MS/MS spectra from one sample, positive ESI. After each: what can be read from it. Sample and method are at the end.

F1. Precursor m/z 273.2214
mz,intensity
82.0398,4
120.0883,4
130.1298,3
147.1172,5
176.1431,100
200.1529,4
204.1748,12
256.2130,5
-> The ion is C19H29O+. This ion alone may not settle the call. Some main peaks are unassigned, so the spectrum may be mixed. Retention time: 668 s.

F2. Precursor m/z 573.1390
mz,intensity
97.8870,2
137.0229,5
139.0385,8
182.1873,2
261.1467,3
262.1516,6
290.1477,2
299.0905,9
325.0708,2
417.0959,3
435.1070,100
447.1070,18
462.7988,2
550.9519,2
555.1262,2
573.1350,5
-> Best ion formula, uncertain: C31H25O11+. This scan alone may not settle the call. Estimated probability 0.76. Retention time: 673 s.
Peak formulas, by exact mass: 137.0229: C7H5O3+; 139.0385: C7H7O3+; 299.0905: C17H15O5+; 435.1070: C24H19O8+ loss of C7H6O3; 447.1070: C25H19O8+ loss of C6H6O3; 573.1350: C31H25O11+ precursor

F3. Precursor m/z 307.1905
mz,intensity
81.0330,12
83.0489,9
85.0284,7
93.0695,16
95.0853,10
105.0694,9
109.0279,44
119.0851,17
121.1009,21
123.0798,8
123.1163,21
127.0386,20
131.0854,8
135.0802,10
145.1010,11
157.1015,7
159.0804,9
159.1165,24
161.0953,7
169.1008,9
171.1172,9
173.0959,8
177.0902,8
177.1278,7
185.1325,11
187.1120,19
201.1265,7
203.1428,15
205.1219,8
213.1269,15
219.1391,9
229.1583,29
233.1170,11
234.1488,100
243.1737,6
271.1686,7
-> The ion is C18H27O4+. Estimated probability 0.99. Retention time: 674 s.
Peak formulas, by exact mass: 81.0330: C5H5O+; 83.0489: C5H7O+; 85.0284: C4H5O2+; 93.0695: C7H9+; 95.0853: C7H11+; 105.0694: C8H9+; 109.0279: C6H5O2+ loss of C12H22O2; 119.0851: C9H11+ loss of C9H16O4; 121.1009: C9H13+ loss of C9H14O4; 123.0798: C8H11O+ loss of C10H16O3; 123.1163: C9H15+ loss of C9H12O4; 127.0386: C6H7O3+ loss of C12H20O; 131.0854: C10H11+ loss of C8H16O4; 135.0802: C9H11O+ loss of C9H16O3; 145.1010: C11H13+ loss of C7H14O4; 157.1015: C12H13+ loss of C6H14O4; 159.0804: C11H11O+ loss of C7H16O3; 159.1165: C12H15+ loss of C6H12O4; 161.0953: C11H13O+ loss of C7H14O3; 171.1172: C13H15+ loss of C5H12O4; 173.0959: C12H13O+ loss of C6H14O3; 177.0902: C11H13O2+ loss of C7H14O2; 177.1278: C12H17O+ loss of C6H10O3; 185.1325: C14H17+ loss of C4H10O4; 187.1120: C13H15O+ loss of C5H12O3; 201.1265: C14H17O+ loss of C4H10O3; 203.1428: C14H19O+ loss of C4H8O3; 205.1219: C13H17O2+ loss of C5H10O2; 213.1269: C15H17O+ loss of C3H10O3; 229.1583: C16H21O+ loss of C2H6O3; 233.1170: C14H17O3+ loss of C4H10O; 243.1737: C17H23O+ loss of CH2O2 + H2O; 271.1686: C18H23O2+ loss of 2 H2O

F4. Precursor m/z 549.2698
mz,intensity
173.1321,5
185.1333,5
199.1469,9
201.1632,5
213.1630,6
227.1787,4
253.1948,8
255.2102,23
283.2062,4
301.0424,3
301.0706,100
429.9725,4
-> Best ion formula, uncertain: C29H41O10+. Estimated probability 0.63. Retention time: 678 s.
Peak formulas, by exact mass: 173.1321: C13H17+; 199.1469: C15H19+; 201.1632: C15H21+; 213.1630: C16H21+; 227.1787: C17H23+; 253.1948: C19H25+; 255.2102: C19H27+; 301.0706: C16H13O6+

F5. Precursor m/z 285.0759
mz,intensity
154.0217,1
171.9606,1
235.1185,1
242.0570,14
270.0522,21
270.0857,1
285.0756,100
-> [M+H]+ of C16H12O5; a weak lead is Acacetin, COc1ccc(-c2cc(=O)c3c(O)cc(O)cc3o2)cc1 or something close to it. Estimated probability 0.53. Retention time: 679 s.
Chance of each structure for C16H12O5 [M+H]+: Acacetin, COc1ccc(-c2cc(=O)c3c(O)cc(O)cc3o2)cc1, p=21%; Genkwanin, COc1cc(O)c2c(=O)cc(-c3ccc(O)cc3)oc2c1, p=8%; not listed, p=71%
Peak formulas, by exact mass: 242.0570: C14H10O4+•; 270.0522: C15H10O5+•; 285.0756: C16H13O5+ precursor

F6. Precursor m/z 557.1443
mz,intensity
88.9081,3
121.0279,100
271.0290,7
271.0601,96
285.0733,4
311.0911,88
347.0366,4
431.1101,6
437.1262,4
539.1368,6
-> Likely formula C31H24O10 ([M+H]+, ion C31H25O10+). Estimated probability 0.76. Retention time: 685 s.
Peak formulas, by exact mass: 121.0279: C7H5O2+; 271.0601: C15H11O5+; 311.0911: C18H15O5+; 431.1101: C25H19O7+ loss of C6H6O3

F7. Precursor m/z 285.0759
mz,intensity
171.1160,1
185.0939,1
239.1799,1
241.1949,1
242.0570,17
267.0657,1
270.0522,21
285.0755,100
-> [M+H]+ of C16H12O5; a weak lead is Acacetin, COc1ccc(-c2cc(=O)c3c(O)cc(O)cc3o2)cc1 or something close to it. Estimated probability 0.53. Retention time: 686 s.
Chance of each structure for C16H12O5 [M+H]+: Acacetin, COc1ccc(-c2cc(=O)c3c(O)cc(O)cc3o2)cc1, p=21%; Genkwanin, COc1cc(O)c2c(=O)cc(-c3ccc(O)cc3)oc2c1, p=8%; not listed, p=71%
Peak formulas, by exact mass: 242.0570: C14H10O4+•; 270.0522: C15H10O5+•; 285.0755: C16H13O5+ precursor

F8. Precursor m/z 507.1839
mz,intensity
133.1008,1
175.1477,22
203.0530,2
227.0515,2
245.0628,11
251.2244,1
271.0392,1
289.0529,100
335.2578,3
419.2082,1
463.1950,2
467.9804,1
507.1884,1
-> Best ion formula, uncertain: C23H32NaO11+. Estimated probability 0.75. Retention time: 686 s.
Peak formulas, by exact mass: 175.1477: C13H19+; 245.0628: C8H14NaO7+; 289.0529: C9H14NaO9+

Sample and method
Organism: Sorghum bicolor
Instrument: Orbitrap Fusion
Run details: strain: accession PI29; method: HSS T3 reversed-phase LC, positive ESI, Orbitrap Fusion; material: root
Project: Sorghum Root Metabolomics
Repository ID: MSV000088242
